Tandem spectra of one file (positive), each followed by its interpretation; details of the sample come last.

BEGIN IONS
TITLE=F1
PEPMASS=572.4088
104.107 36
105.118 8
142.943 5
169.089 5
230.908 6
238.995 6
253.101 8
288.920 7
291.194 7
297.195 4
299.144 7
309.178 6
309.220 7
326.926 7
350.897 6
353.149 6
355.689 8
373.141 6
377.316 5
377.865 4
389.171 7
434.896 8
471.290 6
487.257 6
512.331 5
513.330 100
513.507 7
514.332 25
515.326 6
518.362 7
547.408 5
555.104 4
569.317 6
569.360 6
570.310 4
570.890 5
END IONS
Tentatively CCCCCCCCCCCCCCCCCCOCC1(COP(=O)([O-])OCC[N+](C)(C)C)CCCO1 or a related isomer (C29H60NO6P, [M+Na]+). Estimated probability 0.61. tR 437 s.
Peak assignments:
  104.107 C5H14NO+
  513.330 C26H51NaO6P+
Candidates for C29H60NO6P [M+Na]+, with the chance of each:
  61% CCCCCCCCCCCCCCCCCCOCC1(COP(=O)([O-])OCC[N+](C)(C)C)CCCO1
  39% none of these

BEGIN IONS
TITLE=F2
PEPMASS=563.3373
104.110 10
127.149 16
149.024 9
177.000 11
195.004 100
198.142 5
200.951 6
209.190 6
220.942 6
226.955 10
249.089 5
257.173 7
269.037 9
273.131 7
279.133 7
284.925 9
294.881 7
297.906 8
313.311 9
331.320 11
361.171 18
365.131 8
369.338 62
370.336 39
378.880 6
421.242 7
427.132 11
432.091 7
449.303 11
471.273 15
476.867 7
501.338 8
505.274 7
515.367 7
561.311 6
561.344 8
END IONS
Ion formula probably C26H53NaO9P+. tR 441 s.
Peak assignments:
  127.149 C9H19+
  149.024 C8H5O3+
  209.190 C14H25O+
  313.311 C20H41O2+
  331.320 C20H43O3+
  361.171 C15H31NaO6P+
  365.131 C13H27NaO8P+
  369.338 C23H45O3+
  471.273 C21H44O9P+

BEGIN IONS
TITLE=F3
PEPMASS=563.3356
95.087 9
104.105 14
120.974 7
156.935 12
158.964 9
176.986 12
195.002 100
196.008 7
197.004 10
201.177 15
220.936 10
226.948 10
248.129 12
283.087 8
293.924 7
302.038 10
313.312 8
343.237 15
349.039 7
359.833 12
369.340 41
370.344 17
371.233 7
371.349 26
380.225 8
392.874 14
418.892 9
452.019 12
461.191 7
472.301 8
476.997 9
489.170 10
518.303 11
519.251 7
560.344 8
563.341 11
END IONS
Ion formula probably C26H53NaO9P+. tR 444 s.
Peak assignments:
  313.312 C20H41O2+
  371.233 C18H37NaO4P+
  371.349 C23H47O3+

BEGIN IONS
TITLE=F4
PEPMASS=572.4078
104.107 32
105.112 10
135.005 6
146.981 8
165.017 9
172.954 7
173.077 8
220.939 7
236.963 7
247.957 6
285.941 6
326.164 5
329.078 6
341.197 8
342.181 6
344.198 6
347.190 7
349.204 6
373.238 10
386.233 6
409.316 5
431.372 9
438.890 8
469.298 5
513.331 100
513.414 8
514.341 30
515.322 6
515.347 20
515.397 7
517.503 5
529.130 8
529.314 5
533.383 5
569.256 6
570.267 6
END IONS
Ion formula probably C29H60NNaO6P+. Another ion of the same compound would help confirm this. Estimated probability 0.64. tR 448 s.
Peak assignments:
  104.107 C5H14NO+
  146.981 C2H5NaO4P+
  342.181 C15H30NNaO4P+
  344.198 C15H32NNaO4P+
  513.331 C26H51NaO6P+
  515.347 C26H53NaO6P+

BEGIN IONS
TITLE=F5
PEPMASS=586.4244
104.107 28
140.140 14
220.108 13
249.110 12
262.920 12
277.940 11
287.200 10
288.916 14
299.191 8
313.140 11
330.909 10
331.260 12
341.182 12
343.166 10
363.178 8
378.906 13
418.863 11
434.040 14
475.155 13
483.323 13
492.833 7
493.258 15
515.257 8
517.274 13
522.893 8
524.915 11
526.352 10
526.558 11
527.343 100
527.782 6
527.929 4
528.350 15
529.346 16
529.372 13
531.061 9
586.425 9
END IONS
Ion formula probably C30H62NNaO6P+. Another ion of the same compound would help confirm this. Estimated probability 0.73. tR 463 s.
Peak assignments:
  104.107 C5H14NO+
  341.182 C16H31NaO4P+
  343.166 C15H29NaO5P+
  483.323 C25H49NaO5P+
  527.343 C27H53NaO6P+
  586.425 C30H62NNaO6P+ precursor

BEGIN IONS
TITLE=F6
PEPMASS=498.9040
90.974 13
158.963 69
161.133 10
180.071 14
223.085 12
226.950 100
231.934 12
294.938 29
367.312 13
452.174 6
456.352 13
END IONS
Likely inorganic or metal-containing ion. Estimated probability 0.80. tR 530 s.

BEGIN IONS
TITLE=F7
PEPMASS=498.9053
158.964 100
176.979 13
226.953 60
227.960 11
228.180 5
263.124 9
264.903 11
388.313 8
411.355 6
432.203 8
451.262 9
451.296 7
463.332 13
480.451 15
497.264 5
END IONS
Likely inorganic or metal-containing ion. Estimated probability 0.80. tR 532 s.

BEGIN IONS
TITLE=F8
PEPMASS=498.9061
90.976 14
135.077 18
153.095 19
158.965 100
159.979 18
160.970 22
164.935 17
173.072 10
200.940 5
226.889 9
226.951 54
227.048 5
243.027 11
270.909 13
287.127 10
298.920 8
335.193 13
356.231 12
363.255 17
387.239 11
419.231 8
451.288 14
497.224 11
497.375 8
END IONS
Likely inorganic or metal-containing ion. A better scan would help confirm this. Estimated probability 0.78. tR 535 s.

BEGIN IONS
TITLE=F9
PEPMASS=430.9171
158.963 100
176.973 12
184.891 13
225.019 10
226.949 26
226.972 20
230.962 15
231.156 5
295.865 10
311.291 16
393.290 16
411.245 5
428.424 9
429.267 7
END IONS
Likely inorganic or metal-containing ion. A better scan would help confirm this. Estimated probability 0.75. tR 554 s.

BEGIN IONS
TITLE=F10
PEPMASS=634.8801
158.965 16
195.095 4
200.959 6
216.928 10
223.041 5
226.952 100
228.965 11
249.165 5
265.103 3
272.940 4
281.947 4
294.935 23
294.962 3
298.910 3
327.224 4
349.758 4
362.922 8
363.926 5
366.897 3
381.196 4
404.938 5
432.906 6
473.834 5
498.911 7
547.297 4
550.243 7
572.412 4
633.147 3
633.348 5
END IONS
Likely inorganic or metal-containing ion. A better scan would help confirm this. Estimated probability 0.76. tR 563 s.

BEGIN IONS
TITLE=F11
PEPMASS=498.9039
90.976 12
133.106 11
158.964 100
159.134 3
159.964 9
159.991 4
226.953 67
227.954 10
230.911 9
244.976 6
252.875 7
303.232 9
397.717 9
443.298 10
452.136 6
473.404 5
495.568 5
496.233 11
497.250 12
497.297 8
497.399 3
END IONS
Likely inorganic or metal-containing ion. Estimated probability 0.80. tR 566 s.

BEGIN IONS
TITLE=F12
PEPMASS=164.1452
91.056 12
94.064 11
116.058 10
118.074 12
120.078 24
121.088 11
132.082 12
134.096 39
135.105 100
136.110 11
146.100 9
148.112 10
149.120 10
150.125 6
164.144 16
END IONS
Likely formula C11H17N ([M+H]+, ion C11H18N+). Estimated probability 0.86. tR 575 s.
Peak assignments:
  91.056 C7H7+
  94.064 C6H8N+
  134.096 C9H12N+
  148.112 C10H14N+
  164.144 C11H18N+ precursor

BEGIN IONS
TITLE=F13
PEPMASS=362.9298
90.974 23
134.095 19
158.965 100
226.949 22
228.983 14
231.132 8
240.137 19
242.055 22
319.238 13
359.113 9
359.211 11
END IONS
Likely inorganic or metal-containing ion. A better scan would help confirm this. Estimated probability 0.67. tR 586 s.

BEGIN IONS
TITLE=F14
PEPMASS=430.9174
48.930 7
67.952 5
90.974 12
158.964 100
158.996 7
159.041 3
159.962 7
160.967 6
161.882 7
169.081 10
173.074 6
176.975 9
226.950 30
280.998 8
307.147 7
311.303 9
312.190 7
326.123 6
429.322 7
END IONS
Likely inorganic or metal-containing ion. Estimated probability 0.80. tR 587 s.

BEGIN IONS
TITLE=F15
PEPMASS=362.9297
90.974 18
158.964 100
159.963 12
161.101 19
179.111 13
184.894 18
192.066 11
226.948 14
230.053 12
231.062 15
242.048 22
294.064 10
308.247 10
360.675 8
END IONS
Likely inorganic or metal-containing ion. A better scan would help confirm this. Estimated probability 0.75. tR 588 s.

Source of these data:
Source given for the study: Scleractinia
Mass spectrometer: maXis
Preparation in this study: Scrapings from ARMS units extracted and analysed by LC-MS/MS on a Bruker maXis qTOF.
Material: ARMS unit scrapings
Method: maXis qTOF LC-MS
Setting: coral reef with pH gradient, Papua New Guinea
Title: Papua New Guinea pH gradient ARMS
MassIVE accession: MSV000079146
